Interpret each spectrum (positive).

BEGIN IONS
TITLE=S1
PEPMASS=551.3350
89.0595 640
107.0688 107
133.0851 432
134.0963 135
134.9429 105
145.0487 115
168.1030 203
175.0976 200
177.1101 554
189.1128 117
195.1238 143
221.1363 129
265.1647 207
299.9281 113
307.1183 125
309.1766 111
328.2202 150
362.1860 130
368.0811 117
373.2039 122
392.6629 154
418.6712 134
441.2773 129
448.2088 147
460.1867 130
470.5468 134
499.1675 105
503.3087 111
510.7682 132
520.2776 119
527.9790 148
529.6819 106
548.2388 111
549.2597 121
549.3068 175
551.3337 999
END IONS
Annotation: Low-mass fragments fit 107.0688 C4H11O3+, 89.0595 C4H9O2+. Commonly read as 89.0595 (polyethylene glycol unit), though other structures fit. No confident formula. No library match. Retention time: 240 s.

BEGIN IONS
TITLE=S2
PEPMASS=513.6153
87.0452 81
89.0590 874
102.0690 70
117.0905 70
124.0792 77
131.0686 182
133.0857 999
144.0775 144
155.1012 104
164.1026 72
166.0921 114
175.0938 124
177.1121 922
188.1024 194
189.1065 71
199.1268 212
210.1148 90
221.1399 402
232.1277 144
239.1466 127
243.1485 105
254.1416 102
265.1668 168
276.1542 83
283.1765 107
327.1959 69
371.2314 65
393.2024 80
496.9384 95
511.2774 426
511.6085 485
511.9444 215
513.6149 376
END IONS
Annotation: Low-mass fragments fit 89.0590 C4H9O2+, 87.0452 C4H7O2+. Commonly read as 89.0590 (polyethylene glycol unit), though other structures fit. No confident formula. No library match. Retention time: 228 s.

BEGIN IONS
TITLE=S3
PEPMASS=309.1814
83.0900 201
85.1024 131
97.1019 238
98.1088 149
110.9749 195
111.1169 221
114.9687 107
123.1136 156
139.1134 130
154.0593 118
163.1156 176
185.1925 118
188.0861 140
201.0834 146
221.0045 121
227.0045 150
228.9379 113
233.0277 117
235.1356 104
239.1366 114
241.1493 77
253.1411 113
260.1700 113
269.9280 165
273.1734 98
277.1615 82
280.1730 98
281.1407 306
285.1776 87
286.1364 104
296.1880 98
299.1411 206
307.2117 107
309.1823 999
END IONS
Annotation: Low-mass fragments fit 111.1169 C8H15+, 97.1019 C7H13+, 85.1024 C6H13+. No confident formula. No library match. Retention time: 333 s.

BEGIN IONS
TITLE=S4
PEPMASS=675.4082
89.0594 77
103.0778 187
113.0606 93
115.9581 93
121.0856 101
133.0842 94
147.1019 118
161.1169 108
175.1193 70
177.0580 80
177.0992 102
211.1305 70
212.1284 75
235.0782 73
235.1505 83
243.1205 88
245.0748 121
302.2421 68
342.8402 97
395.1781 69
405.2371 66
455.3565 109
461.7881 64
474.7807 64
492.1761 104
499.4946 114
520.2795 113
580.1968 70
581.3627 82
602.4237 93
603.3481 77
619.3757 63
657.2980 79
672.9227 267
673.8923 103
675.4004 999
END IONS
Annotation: Low-mass fragments fit 121.0856 C5H13O3+, 89.0594 C4H9O2+. Commonly read as 89.0594 (polyethylene glycol unit), though other structures fit. No confident formula. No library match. Retention time: 287 s.

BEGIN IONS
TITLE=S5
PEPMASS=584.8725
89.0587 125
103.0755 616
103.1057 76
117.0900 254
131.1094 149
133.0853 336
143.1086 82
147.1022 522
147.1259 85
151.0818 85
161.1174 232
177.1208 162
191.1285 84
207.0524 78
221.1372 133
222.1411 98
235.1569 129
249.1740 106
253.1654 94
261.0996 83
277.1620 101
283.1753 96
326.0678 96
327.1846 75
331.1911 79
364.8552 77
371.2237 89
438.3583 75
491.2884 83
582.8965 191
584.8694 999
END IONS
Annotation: Low-mass fragments fit 147.1259 C5H15N4O+, 143.1086 C8H15O2+, 89.0587 C4H9O2+. Commonly read as 89.0587 (polyethylene glycol unit), though other structures fit. No confident formula. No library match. Retention time: 283 s.

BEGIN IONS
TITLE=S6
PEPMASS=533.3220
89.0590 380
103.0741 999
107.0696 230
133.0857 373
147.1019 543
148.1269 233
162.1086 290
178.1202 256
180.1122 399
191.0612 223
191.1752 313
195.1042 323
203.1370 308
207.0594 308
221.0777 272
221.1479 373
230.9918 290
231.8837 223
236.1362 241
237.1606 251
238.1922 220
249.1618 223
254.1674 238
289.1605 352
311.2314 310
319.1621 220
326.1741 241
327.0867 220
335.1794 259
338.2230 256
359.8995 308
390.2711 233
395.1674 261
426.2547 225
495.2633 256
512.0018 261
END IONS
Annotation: Low-mass fragments fit 107.0696 C4H11O3+, 89.0590 C4H9O2+. Commonly read as 89.0590 (polyethylene glycol unit), though other structures fit. No confident formula. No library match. Retention time: 251 s.

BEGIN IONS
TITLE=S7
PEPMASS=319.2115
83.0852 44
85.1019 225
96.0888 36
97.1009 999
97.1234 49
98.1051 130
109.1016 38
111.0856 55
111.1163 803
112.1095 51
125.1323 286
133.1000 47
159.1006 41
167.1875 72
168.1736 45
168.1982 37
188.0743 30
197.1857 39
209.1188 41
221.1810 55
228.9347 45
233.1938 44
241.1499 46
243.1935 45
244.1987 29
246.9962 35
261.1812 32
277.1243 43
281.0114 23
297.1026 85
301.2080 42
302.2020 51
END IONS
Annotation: Tentative formulas, best first: C16H31O6+, score 0.65. If right, neutral C16H30O6, [M+H]+. Under C16H31O6+: assigned ions: 243.1935 C14H27O3+, 159.1006 C8H15O3+, 133.1000 C10H13+, 125.1323 C9H17+, 111.1163 C8H15+, 97.1009 C7H13+, 85.1019 C6H13+, 83.0852 C6H11+. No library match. Retention time: 333 s.

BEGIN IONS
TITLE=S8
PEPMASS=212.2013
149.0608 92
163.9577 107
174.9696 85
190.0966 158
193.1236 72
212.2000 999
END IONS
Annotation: Tentative composition C13H26NO+. Retention time: 241 s.

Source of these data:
Species: Homo sapiens
Acquired on: maXis
Preparation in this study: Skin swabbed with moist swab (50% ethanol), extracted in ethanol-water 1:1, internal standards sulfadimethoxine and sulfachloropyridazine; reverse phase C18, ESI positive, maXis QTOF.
Extract: ethanol-water 1:1
Clinical group: healthy
Method: C18 reverse phase, ESI positive, maXis
Material: facial skin swab
Project: Shiseido skin samples
